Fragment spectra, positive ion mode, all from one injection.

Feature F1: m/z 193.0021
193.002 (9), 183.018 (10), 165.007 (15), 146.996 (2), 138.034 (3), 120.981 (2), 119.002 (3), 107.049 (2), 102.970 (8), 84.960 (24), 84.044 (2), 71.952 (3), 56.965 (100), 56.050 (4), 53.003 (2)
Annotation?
Likely calcium adduct ion: CaC4H9O6+. RT = 90 s

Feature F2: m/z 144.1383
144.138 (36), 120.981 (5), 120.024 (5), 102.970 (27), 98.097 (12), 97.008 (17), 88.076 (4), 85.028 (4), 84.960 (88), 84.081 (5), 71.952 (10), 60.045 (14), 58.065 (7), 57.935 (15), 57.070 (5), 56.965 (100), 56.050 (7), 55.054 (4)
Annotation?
Best ion formula, uncertain: C8H18NO+. This spectrum alone may not be enough to confirm it. Some main peaks are unassigned, so the spectrum may be mixed. RT = 90 s

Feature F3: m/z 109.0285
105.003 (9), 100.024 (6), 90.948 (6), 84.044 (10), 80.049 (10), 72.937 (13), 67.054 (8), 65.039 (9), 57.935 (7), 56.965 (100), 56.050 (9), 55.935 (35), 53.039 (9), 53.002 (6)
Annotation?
Low-mass fragments fit 65.039 C5H5+, 53.039 C4H5+. RT = 90 s

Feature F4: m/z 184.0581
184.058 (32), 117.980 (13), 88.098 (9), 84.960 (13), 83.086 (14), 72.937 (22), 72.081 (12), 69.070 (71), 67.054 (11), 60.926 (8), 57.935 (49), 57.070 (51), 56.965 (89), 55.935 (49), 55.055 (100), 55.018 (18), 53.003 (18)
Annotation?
Likely Glutamic acid gamma methyl ester, COC(=O)CCC(N)C(=O)O (C6H11NO4, [M+Na]+). Likely class: Carboxylic acids and derivatives. Another ion of the same compound would help confirm this. RT = 91 s.
Annotated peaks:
- 184.058 = precursor
- 72.081 = C4H10N+
- 69.070 = C5H9+
- 67.054 = C5H7+
- 57.070 = C4H9+
- 55.055 = C4H7+
- 55.018 = C3H3O+
- 53.003 = C3HO+

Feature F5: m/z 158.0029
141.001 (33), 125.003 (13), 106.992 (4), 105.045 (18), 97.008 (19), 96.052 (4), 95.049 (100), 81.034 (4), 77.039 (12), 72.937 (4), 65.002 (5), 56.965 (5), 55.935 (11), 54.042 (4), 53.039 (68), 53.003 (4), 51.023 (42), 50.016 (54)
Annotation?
Unknown. RT = 91 s

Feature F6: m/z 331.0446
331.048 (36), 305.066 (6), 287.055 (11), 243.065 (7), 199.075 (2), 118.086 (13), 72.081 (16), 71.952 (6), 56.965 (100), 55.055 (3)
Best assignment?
Mass differences fit CO2 to 287.055. Low-mass fragments fit 118.086 C5H12NO2+, 72.081 C4H10N+. RT = 91 s

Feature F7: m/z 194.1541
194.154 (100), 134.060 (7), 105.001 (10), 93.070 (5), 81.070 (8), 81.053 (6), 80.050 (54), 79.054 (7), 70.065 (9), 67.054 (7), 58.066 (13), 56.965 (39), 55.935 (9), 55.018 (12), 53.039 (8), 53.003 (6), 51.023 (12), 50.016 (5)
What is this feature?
Best ion formula, uncertain: C12H20NO+. A better scan would help confirm this. RT = 92 s.
Annotated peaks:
- 194.154 = precursor
- 93.070 = C7H9+
- 81.070 = C6H9+
- 80.050 = C5H6N+
- 79.054 = C6H7+
- 70.065 = C4H8N+
- 67.054 = C5H7+
- 58.066 = C3H8N+
- 55.018 = C3H3O+
- 53.039 = C4H5+
- 53.003 = C3HO+
- 51.023 = C4H3+
- 50.016 = C4H2+•

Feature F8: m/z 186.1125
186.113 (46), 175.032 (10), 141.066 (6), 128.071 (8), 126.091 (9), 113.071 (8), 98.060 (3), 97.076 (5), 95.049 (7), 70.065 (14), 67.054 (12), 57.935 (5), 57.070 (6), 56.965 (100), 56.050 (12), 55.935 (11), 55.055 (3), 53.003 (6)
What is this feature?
Best ion formula, uncertain: C9H16NO3+. A better scan would help confirm this. Some main peaks are unassigned, so the spectrum may be mixed. RT = 92 s

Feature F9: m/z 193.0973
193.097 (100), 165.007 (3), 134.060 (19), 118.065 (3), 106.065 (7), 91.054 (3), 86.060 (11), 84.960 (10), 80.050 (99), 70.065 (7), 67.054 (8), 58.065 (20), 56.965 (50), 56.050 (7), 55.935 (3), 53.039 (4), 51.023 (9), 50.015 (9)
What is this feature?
Likely 3-Hydroxycotinine, CN1C(=O)C(O)CC1c1cccnc1 (C10H12N2O2, [M+H]+). RT = 92 s.
Chance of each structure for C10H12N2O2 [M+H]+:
- 86% 3-Hydroxycotinine, CN1C(=O)C(O)CC1c1cccnc1
- 14% other
Annotated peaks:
- 193.097 = precursor
- 134.060 = C8H8NO+
- 106.065 = C7H8N+
- 86.060 = C4H8NO+
- 80.050 = C5H6N+ from *c1cccnc1
- 70.065 = C4H8N+ pyrrolinium (proline/pyrrolidine immonium)
- 67.054 = C5H7+
- 58.065 = C3H8N+
- 56.050 = C3H6N+
- 53.039 = C4H5+
- 51.023 = C4H3+

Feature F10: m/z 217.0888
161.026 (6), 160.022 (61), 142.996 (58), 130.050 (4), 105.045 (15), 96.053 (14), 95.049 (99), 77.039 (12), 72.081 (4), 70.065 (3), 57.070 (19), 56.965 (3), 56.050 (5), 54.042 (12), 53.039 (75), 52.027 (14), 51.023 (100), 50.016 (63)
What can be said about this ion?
Ranked ion formulas (unconfirmed): C10H17O3S+, score 0.18. Low-mass fragments fit 95.049 C6H7O+, 57.070 C4H9+, 53.039 C4H5+, 51.023 C4H3+. RT = 93 s

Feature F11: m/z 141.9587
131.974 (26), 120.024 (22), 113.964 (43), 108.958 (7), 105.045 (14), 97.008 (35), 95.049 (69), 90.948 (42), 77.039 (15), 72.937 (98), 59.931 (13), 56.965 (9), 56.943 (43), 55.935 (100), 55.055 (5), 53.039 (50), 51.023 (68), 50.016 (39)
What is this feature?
Likely iron adduct ion: FeC3H4NO2+. RT = 94 s

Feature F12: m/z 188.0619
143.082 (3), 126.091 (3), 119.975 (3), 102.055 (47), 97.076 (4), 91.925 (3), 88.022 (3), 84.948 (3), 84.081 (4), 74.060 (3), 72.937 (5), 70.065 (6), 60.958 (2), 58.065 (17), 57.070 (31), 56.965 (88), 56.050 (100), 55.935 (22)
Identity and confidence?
Not annotated. RT = 94 s

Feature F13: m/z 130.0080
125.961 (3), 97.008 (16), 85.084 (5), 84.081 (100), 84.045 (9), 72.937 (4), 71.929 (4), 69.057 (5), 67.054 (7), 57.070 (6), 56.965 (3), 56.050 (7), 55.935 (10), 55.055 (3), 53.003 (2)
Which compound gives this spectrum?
No annotation. RT = 95 s

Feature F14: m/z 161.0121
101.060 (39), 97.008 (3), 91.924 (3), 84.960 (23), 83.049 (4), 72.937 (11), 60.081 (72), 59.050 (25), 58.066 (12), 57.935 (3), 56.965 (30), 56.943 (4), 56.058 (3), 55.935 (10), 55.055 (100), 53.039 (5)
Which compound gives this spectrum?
Low-mass fragments fit 53.039 C4H5+. RT = 95 s

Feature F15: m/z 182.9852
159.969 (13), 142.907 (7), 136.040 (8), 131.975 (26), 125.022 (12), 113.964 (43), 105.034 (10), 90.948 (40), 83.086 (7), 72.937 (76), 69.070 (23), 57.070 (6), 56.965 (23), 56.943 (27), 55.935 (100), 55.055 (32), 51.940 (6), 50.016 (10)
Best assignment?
Reads as inorganic or metal-containing ion. RT = 95 s

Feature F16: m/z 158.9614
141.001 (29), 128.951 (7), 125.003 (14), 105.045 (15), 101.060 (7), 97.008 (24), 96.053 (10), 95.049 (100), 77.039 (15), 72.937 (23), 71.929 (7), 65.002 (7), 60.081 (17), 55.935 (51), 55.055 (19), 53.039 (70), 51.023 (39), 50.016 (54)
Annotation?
Likely iron adduct ion: FeC3H5NO3+. RT = 95 s

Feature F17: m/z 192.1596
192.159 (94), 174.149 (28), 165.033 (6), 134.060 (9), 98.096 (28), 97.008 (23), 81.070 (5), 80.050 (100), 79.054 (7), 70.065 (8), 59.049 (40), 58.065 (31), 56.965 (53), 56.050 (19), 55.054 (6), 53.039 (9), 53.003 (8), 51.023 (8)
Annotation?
Likely Triisopropanolamine, CC(O)CN(CC(C)O)CC(C)O (C9H21NO3, [M+H]+). Likely class: Organonitrogen compounds. RT = 96 s.
Chance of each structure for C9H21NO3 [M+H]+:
- 86% Triisopropanolamine, CC(O)CN(CC(C)O)CC(C)O
- 14% other
Annotated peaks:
- 192.159 = precursor
- 174.149 = C9H20NO2+
- 98.096 = C6H12N+
- 81.070 = C6H9+
- 80.050 = C5H6N+
- 79.054 = C6H7+
- 70.065 = C4H8N+
- 59.049 = C3H7O+
- 58.065 = C3H8N+
- 56.050 = C3H6N+
- 55.054 = C4H7+
- 53.039 = C4H5+
- 53.003 = C3HO+
- 51.023 = C4H3+

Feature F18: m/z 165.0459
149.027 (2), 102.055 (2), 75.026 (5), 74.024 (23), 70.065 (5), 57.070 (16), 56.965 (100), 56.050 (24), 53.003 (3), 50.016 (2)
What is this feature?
Low-mass fragments fit 74.024 C2H4NO2+. RT = 96 s

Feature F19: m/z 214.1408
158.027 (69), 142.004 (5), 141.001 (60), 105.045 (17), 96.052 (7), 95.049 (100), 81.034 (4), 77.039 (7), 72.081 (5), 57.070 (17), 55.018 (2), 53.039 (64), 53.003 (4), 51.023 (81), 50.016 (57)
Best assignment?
Likely Triisopropanolamine, CC(O)CN(CC(C)O)CC(C)O (C9H21NO3, [M+Na]+). Likely class: Organonitrogen compounds. Another ion of the same compound would help confirm this. RT = 97 s.
Annotated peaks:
- 95.049 = C6H7O+
- 81.034 = C5H5O+
- 77.039 = C6H5+
- 72.081 = C4H10N+
- 57.070 = C4H9+
- 53.039 = C4H5+
- 51.023 = C4H3+
- 50.016 = C4H2+•

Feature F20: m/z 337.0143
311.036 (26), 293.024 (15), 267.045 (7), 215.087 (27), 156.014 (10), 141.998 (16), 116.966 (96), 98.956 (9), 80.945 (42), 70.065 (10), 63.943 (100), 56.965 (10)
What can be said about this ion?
Mass differences fit CO2 to 293.024. Low-mass fragments fit 70.065 C4H8N+. RT = 97 s

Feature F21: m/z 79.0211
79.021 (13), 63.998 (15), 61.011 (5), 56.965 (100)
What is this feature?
Ion formula C2H7OS+; adduct and structure open. Some main peaks are unassigned, so the spectrum may be mixed. RT = 97 s

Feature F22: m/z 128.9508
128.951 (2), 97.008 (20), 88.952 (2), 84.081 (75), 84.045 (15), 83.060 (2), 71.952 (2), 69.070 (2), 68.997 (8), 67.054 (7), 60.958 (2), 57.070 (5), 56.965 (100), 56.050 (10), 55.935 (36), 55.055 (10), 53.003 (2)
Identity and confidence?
Likely iron adduct ion: FeC2H3NO2+. A better scan would help confirm this. RT = 97 s

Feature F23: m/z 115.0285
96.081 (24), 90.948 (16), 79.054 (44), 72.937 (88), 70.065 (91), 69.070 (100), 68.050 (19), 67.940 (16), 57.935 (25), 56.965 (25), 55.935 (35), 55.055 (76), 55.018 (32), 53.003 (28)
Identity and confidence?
Low-mass fragments fit 55.018 C3H3O+. RT = 98 s

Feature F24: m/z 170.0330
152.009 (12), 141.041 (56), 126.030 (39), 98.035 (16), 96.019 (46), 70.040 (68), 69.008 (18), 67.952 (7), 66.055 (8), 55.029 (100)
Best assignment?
Low-mass fragments fit 96.019 C3H2N3O+, 70.040 C2H4N3+, 69.008 C2HN2O+, 55.029 C2H3N2+. RT = 99 s

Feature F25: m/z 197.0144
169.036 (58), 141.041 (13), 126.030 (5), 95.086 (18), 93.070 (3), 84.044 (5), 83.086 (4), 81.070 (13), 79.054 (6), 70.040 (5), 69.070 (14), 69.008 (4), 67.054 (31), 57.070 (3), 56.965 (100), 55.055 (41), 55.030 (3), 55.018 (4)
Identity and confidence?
Low-mass fragments fit 70.040 C2H4N3+. RT = 99 s

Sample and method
Source: Homo sapiens
Instrument: Q Exactive
Material: plasma
Clinical group: first episode psychosis
Project: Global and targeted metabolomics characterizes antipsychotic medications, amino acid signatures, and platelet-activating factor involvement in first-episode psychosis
